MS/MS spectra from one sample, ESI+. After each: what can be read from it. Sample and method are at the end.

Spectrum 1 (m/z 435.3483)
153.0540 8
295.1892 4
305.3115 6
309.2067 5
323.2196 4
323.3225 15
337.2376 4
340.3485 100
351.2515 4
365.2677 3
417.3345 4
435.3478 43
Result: Best ion formula, uncertain: C27H47O4+. A better scan would help confirm this. Some main peaks are unassigned, so the spectrum may be mixed. It comes off at 272 s.

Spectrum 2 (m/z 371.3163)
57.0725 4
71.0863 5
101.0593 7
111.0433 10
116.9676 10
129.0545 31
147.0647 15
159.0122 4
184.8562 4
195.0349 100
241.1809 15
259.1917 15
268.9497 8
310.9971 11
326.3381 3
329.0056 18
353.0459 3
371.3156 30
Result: The ion is C22H43O4+. A better scan would help confirm this. It comes off at 249 s.

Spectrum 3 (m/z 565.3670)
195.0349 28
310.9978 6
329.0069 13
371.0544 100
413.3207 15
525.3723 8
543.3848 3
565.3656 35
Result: The ion is C29H54N2NaO5S+. Another ion of the same compound would help confirm this. Some main peaks are unassigned, so the spectrum may be mixed. It comes off at 200 s.

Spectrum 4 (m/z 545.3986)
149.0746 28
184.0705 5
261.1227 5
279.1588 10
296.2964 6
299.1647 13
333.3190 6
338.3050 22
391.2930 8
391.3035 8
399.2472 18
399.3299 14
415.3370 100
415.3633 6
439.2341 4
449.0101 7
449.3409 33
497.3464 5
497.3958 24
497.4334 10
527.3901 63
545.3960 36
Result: Best ion formula, uncertain: C29H57N2O5S+. (p = 0.78). It comes off at 243 s.
Peak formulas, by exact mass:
- 149.0746 C5H13N2OS+
- 279.1588 C16H23O4+
- 296.2964 C19H38NO+
- 338.3050 C21H40NO2+
- 399.3299 C24H47O2S+ (C5H10N2O3 lost)
- 415.3370 C23H47N2O2S+ (C6H10O3 lost)
- 449.3409 C23H49N2O4S+ (C6H8O lost)
- 497.3958 C28H53N2O5+ (CH4S lost)
- 497.4334 C29H57N2O4+ (OS lost)
- 527.3901 C29H55N2O4S+ (H2O lost)
- 545.3960 precursor

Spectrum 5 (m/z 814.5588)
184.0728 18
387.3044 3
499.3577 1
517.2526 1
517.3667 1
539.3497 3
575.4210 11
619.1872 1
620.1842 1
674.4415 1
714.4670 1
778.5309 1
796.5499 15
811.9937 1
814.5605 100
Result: C44H81NO10P+; most likely C44H80NO10P as [M+H]+. No structure assigned. Class: Glycerophospholipids. (p = 0.75). It comes off at 190 s.
Peak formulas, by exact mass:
- 184.0728 C5H15NO4P+
- 499.3577 C28H52O5P+
- 517.3667 C28H54O6P+
- 539.3497 C30H52O6P+
- 575.4210 C35H60O4P+
- 674.4415 C35H65NO9P+ (C9H16O lost)
- 796.5499 C44H79NO9P+ (H2O lost)
- 814.5605 precursor

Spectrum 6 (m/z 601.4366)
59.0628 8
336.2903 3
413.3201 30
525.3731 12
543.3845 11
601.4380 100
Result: Ranked ion formulas (unconfirmed): C39H57N2O3+ 0.35. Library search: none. It comes off at 196 s.

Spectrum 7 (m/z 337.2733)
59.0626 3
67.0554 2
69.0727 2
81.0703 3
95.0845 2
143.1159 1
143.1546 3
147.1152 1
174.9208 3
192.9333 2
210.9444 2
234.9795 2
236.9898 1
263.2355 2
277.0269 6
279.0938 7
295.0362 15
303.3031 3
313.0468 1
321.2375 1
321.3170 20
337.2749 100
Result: Small ions: 143.1546 C8H19N2+, 81.0703 C6H9+. No formula scored well. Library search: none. It comes off at 274 s.

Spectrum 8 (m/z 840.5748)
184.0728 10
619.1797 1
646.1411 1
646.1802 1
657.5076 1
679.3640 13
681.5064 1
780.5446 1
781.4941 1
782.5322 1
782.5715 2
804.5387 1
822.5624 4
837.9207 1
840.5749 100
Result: Best ion formula, uncertain: C46H83NO10P+. (p = 0.77). It comes off at 283 s.
Peak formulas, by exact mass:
- 184.0728 C5H15NO4P+
- 782.5715 C44H81NO8P+ (C2H2O2 lost)
- 822.5624 C46H81NO9P+ (H2O lost)
- 840.5749 precursor

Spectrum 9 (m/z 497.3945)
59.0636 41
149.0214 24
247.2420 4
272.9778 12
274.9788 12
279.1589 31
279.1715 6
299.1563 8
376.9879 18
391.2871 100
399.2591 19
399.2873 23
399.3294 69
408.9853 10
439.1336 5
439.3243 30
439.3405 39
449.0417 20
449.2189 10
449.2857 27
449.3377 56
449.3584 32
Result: Best ion formula, uncertain: C28H53N2O5+. Another ion of the same compound would help confirm this. Some main peaks are unassigned, so the spectrum may be mixed. It comes off at 243 s.

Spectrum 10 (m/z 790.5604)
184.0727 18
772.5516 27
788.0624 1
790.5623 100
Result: Best ion formula, uncertain: C42H81NO10P+. Class: Glycerophospholipids. (p = 0.64). It comes off at 208 s.
Peak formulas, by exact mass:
- 184.0727 C5H15NO4P+
- 772.5516 C42H79NO9P+ (H2O lost)
- 790.5623 precursor

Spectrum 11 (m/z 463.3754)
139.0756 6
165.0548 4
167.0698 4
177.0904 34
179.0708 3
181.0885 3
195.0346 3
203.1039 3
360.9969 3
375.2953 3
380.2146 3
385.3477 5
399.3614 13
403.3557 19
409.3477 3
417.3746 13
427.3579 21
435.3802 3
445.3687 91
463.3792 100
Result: C29H51O4+; most likely C29H50O4 as [M+H]+. No structure assigned. (p = 0.86). It comes off at 206 s.
Ranked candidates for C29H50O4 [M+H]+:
- 0.12 CC1=C(C)C(=O)C2(CCC(C)(O)CCCC(C)CCCC(C)CCCC(C)C)OC2(C)C1=O
- 0.11 Alpha-Tocospiro A, CC(=O)C1(O)C(C)=C(C)C(=O)C12CCC(C)(CCCC(C)CCCC(C)CCCC(C)C)O2
- 0.11 CC1=C(CCC(C)(O)CCCC(C)CCCC(C)CCCC(C)C)C(=O)C2(C)OC2(C)C1=O
- 0.05 CC(=O)C12OC(C)(CCCC(C)CCCC(C)CCCC(C)C)CCC1(O)C(=O)C(C)=C2C
- 0.03 CC1=C2CCC(C)(CCCC(C)CCCC(C)CCCC(C)C)OC23OC3(C)C(C)(O)C1=O
- 0.58 other
Peak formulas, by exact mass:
- 139.0756 C8H11O2+
- 165.0548 C9H9O3+
- 167.0698 C9H11O3+
- 177.0904 C11H13O2+
- 385.3477 C27H45O+ (C2H6O3 lost)
- 399.3614 C28H47O+ (CH2O2 + H2O lost)
- 403.3557 C27H47O2+ (C2H4O2 lost)
- 417.3746 C28H49O2+ (CH2O2 lost)
- 427.3579 C29H47O2+ (2 H2O lost)
- 445.3687 C29H49O3+ (H2O lost)
- 463.3792 precursor

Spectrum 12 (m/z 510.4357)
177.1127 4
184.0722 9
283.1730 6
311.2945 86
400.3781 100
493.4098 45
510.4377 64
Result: The ion is C27H60NO7+. Class: Organooxygen compounds. A better scan would help confirm this. (p = 0.95). It comes off at 184 s.
Peak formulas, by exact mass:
- 400.3781 C24H50NO3+ (C3H10O4 lost)
- 493.4098 C27H57O7+ (NH3 lost)
- 510.4377 precursor

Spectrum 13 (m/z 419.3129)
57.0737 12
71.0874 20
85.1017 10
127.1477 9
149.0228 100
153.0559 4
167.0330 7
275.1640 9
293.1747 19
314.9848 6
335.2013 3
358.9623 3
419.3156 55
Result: Small ions: 127.1477 C9H19+, 85.1017 C6H13+. No formula scored well. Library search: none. It comes off at 278 s.

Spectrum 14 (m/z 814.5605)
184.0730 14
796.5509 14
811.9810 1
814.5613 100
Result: Likely the lipid PC 36:4;O2 (C44H80NO10P, [M+H]+). (p = 0.73). It comes off at 227 s.
Peak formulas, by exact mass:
- 184.0730 C5H15NO4P+
- 796.5509 C44H79NO9P+ (H2O lost)
- 814.5613 precursor

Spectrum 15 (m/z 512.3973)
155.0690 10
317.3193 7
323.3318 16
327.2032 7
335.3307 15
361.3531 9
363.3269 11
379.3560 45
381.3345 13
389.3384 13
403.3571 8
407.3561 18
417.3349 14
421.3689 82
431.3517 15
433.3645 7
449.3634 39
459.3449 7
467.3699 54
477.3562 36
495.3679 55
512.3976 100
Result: C29H54NO6+; most likely C29H50O6 as [M+NH4]+. No structure assigned. (p = 0.88). It comes off at 230 s.
Peak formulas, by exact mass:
- 317.3193 C23H41+ (C6H13NO6 lost)
- 323.3318 C22H43O+ (C7H11NO5 lost)
- 335.3307 C23H43O+ (C6H11NO5 lost)
- 363.3269 C24H43O2+ (C5H11NO4 lost)
- 379.3560 C25H47O2+ (C4H7NO4 lost)
- 403.3571 C27H47O2+ (C2H7NO4 lost)
- 417.3349 C27H45O3+ (C2H9NO3 lost)
- 421.3689 C27H49O3+ (C2H5NO3 lost)
- 431.3517 C28H47O3+ (CH7NO3 lost)
- 449.3634 C28H49O4+ (CH5NO2 lost)
- 459.3449 C29H47O4+ (2 H2O + NH3 lost)
- 477.3562 C29H49O5+ (H2O + NH3 lost)
- 495.3679 C29H51O6+ (NH3 lost)
- 512.3976 precursor

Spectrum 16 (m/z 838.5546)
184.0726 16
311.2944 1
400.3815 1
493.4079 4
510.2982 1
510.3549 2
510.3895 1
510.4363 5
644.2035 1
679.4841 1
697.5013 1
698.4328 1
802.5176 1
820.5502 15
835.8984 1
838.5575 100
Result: Best ion formula, uncertain: C46H81NO10P+. A better scan would help confirm this. (p = 0.61). It comes off at 185 s.
Peak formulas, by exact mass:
- 184.0726 C5H15NO4P+
- 493.4079 C27H57O7+
- 510.2982 C27H45NO6P+
- 510.3549 C25H53NO7P+
- 510.3895 C26H57NO6P+
- 679.4841 C43H68O4P+ (C3H13NO6 lost)
- 820.5502 C46H79NO9P+ (H2O lost)
- 838.5575 precursor

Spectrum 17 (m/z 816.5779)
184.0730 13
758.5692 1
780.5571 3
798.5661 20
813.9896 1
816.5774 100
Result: Precursor loses H2O to 798.5661, 2 H2O to 780.5571. No formula scored well. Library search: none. It comes off at 275 s.

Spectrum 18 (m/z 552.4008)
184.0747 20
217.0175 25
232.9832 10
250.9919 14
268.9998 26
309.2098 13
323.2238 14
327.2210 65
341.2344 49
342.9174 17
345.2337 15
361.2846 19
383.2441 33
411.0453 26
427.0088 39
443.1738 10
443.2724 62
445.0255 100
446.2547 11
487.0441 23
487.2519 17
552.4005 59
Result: Best ion formula, uncertain: C28H59NO7P+. A better scan would help confirm this. Some main peaks are unassigned, so the spectrum may be mixed. It comes off at 194 s.

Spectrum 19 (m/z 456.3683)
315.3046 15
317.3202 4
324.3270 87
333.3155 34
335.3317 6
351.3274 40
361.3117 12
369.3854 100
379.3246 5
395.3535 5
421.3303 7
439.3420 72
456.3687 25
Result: Best ion formula, uncertain: C26H50NO5+. This spectrum alone may not be enough to confirm it. (p = 0.64). It comes off at 241 s.
Peak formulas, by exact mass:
- 315.3046 C23H39+ (C3H11NO5 lost)
- 317.3202 C23H41+ (C3H9NO5 lost)
- 324.3270 C21H42NO+ (C5H8O4 lost)
- 333.3155 C23H41O+ (C3H9NO4 lost)
- 335.3317 C23H43O+ (C3H7NO4 lost)
- 351.3274 C23H43O2+ (C3H7NO3 lost)
- 361.3117 C24H41O2+ (C2H9NO3 lost)
- 395.3535 C25H47O3+ (CH3NO2 lost)
- 421.3303 C26H45O4+ (H2O + NH3 lost)
- 439.3420 C26H47O5+ (NH3 lost)
- 456.3687 precursor

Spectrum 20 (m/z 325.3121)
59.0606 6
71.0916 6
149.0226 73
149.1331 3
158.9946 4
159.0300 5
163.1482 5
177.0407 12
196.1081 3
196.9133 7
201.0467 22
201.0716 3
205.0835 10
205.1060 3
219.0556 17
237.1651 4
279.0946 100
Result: Best ion formula, uncertain: C21H41O2+. A better scan would help confirm this. Some main peaks are unassigned, so the spectrum may be mixed. It comes off at 242 s.

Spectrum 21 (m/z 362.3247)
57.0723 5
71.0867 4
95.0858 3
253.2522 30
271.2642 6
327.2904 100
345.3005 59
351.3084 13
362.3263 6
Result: Likely the lipid MG 17:0 (C20H40O4, [M+NH4]+). (p = 0.83). It comes off at 193 s.
Peak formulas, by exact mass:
- 253.2522 C17H33O+ (C3H11NO3 lost)
- 271.2642 C17H35O2+ (C3H9NO2 lost)
- 327.2904 C20H39O3+ (H2O + NH3 lost)
- 345.3005 C20H41O4+ (NH3 lost)
- 362.3263 precursor

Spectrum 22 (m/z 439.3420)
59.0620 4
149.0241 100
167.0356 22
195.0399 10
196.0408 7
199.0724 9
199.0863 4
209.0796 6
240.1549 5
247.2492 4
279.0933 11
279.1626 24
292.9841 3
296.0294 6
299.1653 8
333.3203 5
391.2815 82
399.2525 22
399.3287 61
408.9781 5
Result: Best ion formula, uncertain: C26H47O5+. A better scan would help confirm this. It comes off at 242 s.

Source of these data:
Sample origin: Rattus norvegicus
Preparation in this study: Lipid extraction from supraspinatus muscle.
Material: supraspinatus muscle
Health: rotator cuff tear
Time: 30 days after surgery
Setting: right shoulder
Study: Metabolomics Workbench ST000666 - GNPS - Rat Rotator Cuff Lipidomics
